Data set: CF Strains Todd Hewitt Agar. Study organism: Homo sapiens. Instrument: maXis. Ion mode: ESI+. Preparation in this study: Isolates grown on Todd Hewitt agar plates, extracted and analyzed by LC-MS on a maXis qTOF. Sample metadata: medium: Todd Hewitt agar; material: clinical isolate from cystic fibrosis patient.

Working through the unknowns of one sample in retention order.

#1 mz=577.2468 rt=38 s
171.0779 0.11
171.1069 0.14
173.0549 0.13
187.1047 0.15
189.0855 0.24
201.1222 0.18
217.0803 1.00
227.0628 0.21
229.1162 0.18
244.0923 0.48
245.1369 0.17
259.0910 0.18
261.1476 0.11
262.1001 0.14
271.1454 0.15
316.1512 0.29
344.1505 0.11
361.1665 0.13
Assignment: C22H37N6O12+; most likely C22H36N6O12 as [M+H]+. No structure assigned. This scan alone may not settle the call.

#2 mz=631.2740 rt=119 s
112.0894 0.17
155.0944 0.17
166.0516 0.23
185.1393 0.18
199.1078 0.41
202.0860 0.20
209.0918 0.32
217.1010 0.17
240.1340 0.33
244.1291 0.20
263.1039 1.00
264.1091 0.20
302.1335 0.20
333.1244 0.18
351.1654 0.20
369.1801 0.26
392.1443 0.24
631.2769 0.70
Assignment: No formula scored well. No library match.

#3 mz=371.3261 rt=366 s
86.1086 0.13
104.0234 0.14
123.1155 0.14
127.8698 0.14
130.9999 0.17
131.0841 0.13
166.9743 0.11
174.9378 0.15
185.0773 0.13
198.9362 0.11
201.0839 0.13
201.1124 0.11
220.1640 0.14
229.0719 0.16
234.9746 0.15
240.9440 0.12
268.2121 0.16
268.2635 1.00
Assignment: Tentative composition C21H43N2O3+. Some main peaks are unassigned, so the spectrum may be mixed.

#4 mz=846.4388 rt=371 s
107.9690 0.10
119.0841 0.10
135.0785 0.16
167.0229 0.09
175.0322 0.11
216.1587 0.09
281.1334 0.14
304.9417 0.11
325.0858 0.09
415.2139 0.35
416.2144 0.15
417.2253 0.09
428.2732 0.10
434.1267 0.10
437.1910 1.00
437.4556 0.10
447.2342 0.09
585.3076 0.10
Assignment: Tentative composition C48H64NO12+. This ion alone may not settle the call.

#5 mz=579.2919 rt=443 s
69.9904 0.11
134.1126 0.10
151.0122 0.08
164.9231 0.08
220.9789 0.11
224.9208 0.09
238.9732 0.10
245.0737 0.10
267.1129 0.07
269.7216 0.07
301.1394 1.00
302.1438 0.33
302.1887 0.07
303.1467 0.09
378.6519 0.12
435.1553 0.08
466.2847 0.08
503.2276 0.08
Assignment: Tentative composition C32H44NaO8+. This scan alone may not settle the call.

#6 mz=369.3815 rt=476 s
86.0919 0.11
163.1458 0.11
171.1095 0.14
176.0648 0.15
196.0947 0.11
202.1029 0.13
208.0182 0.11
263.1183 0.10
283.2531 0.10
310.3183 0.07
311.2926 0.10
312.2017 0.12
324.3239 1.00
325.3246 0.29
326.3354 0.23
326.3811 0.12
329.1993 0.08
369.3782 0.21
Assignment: Losses from the precursor: C2H7N to 324.3239. Tentative composition C23H49N2O+. This scan alone may not settle the call.

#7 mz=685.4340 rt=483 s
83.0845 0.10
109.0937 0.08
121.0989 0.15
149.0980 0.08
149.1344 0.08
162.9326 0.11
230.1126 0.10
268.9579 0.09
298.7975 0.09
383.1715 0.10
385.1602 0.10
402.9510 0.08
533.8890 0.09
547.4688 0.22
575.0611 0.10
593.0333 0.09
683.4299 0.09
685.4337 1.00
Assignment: The ion is C42H63NaO4P+. This ion alone may not settle the call.

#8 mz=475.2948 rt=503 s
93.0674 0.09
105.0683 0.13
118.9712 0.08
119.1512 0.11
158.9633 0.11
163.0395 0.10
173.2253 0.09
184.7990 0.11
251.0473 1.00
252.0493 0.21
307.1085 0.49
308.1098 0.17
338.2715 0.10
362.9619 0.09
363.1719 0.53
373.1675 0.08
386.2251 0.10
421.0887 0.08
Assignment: Tentative composition C28H44O4P+.

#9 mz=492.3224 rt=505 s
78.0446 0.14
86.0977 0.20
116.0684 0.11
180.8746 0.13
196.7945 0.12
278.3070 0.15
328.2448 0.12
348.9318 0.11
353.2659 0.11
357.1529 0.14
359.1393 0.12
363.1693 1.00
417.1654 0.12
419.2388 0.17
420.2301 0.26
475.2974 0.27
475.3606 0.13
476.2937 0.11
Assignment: Losses from the precursor: NH3 to 475.2974. Tentative composition C30H42N3O3+. This scan alone may not settle the call.

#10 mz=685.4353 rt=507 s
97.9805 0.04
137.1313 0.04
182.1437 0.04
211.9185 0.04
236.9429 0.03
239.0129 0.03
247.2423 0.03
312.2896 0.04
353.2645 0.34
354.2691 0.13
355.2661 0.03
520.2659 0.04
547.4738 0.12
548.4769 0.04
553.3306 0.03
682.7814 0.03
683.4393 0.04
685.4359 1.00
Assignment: The ion is C42H63NaO4P+. This ion alone may not settle the call.

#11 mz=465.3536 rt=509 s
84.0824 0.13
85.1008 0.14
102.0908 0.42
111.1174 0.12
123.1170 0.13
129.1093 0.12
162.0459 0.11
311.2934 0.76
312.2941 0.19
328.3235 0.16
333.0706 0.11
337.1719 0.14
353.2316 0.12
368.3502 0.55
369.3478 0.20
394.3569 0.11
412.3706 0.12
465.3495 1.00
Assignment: Fragments with one fitting formula: 123.1170 C9H15+, 111.1174 C8H15+, 85.1008 C6H13+. No formula scored well. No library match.

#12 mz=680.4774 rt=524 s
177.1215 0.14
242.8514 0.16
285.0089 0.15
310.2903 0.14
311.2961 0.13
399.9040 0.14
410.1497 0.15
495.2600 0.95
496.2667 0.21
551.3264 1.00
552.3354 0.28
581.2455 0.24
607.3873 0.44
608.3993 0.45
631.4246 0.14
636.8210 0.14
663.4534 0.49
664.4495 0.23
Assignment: Tentative composition C42H67NO4P+.

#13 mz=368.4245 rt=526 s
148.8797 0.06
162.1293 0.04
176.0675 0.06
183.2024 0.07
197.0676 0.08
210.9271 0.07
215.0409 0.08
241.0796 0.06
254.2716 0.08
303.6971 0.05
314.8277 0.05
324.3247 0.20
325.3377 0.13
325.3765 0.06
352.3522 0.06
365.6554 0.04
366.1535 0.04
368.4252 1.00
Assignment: Tentative composition C25H54N+. This scan alone may not settle the call.

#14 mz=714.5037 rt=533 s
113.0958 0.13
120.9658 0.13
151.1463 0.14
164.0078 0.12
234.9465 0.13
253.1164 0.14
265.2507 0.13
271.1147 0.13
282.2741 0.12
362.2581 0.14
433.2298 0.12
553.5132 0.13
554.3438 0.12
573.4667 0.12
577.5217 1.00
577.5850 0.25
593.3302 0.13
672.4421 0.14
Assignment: Tentative composition C37H74NNaO8P+. Likely class: Glycerophospholipids.

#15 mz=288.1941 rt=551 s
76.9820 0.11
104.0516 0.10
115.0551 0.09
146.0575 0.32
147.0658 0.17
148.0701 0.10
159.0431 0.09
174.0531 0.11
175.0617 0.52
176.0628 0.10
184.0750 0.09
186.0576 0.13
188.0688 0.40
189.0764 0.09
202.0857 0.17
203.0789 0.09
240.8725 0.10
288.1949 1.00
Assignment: Tentative composition C18H26NO2+.

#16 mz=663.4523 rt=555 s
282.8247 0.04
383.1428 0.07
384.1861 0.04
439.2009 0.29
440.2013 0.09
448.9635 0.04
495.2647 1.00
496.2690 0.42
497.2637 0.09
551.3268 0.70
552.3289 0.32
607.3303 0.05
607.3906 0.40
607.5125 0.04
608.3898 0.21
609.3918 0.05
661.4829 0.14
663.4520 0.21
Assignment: Losses from the precursor: C4H8 to 607.3906. [M+H]+ of C42H63O4P; best candidate, uncertain: Tris(2,4-di-tert-butylphenyl)phosphate, CC(C)(C)c1ccc(OP(=O)(Oc2ccc(C(C)(C)C)cc2C(C)(C)C)Oc2ccc(C(C)(C)C)cc2C(C)(C)C)c(C(C)(C)C)c1. Likely class: Organic phosphoric acids and derivatives.
Ranked candidates for C42H63O4P [M+H]+: Tris(2,4-di-tert-butylphenyl)phosphate, CC(C)(C)c1ccc(OP(=O)(Oc2ccc(C(C)(C)C)cc2C(C)(C)C)Oc2ccc(C(C)(C)C)cc2C(C)(C)C)c(C(C)(C)C)c1 (0.57); none of these (0.43)

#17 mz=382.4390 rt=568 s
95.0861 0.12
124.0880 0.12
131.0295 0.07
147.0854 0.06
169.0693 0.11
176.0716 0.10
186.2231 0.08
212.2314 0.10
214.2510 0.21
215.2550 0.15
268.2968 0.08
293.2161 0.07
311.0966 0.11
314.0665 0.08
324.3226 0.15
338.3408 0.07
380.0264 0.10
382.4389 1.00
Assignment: Tentative composition C26H56N+. This scan alone may not settle the call.

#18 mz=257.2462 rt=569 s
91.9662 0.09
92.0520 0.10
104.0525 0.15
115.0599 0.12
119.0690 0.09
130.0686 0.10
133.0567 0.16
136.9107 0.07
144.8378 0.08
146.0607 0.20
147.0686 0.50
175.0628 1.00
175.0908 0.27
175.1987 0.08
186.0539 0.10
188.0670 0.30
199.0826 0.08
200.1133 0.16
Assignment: Tentative composition C16H33O2+. This scan alone may not settle the call. Some main peaks are unassigned, so the spectrum may be mixed.

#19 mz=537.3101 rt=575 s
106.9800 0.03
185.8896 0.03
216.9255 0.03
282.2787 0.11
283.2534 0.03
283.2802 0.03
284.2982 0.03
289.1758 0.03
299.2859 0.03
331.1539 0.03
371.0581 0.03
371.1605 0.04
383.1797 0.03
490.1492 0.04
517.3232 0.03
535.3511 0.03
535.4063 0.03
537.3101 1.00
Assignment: Tentative composition C31H47NaO4P+. This ion alone may not settle the call.

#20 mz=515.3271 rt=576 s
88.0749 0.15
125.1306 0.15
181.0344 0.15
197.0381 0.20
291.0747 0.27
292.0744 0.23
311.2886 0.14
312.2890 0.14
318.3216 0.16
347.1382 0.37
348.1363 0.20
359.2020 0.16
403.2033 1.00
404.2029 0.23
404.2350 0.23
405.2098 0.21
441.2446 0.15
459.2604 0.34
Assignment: Losses from the precursor: C4H8 to 459.2604. Tentative composition C31H48O4P+. This scan alone may not settle the call. Some main peaks are unassigned, so the spectrum may be mixed.

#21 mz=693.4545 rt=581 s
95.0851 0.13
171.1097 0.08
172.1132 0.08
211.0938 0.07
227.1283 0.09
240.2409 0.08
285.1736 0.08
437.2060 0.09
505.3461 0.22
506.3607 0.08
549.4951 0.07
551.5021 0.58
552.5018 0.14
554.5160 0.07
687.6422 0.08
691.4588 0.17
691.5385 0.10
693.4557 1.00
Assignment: Fragments with one fitting formula: 95.0851 C7H11+. No formula scored well. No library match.

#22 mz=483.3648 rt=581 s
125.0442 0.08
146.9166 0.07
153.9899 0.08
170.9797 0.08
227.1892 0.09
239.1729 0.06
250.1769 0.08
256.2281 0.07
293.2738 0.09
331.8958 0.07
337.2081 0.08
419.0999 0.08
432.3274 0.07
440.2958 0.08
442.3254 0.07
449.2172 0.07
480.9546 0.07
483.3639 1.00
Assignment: Tentative composition C26H52NaO6+. This ion alone may not settle the call.

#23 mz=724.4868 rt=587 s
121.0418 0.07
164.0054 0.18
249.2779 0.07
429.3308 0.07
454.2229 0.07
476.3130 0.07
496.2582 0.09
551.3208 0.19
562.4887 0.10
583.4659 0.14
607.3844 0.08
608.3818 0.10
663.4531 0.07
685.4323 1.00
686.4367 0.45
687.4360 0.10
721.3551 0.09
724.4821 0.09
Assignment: Losses from the precursor: C2H8NO4P to 583.4659. Tentative composition C38H72NNaO8P+. This scan alone may not settle the call. Some main peaks are unassigned, so the spectrum may be mixed.

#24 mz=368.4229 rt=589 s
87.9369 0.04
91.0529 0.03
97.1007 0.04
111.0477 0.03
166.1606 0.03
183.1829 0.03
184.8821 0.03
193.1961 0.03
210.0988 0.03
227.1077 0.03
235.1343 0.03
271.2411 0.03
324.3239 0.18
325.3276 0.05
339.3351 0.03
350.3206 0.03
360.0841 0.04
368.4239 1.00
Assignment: Tentative composition C25H54N+. This scan alone may not settle the call.

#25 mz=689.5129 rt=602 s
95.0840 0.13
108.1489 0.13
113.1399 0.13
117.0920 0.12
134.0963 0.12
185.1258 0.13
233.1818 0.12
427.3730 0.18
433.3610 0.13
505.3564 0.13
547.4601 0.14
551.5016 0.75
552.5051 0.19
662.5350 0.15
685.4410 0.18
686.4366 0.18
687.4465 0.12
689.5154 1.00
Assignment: Tentative composition C38H74O8P+. This scan alone may not settle the call.
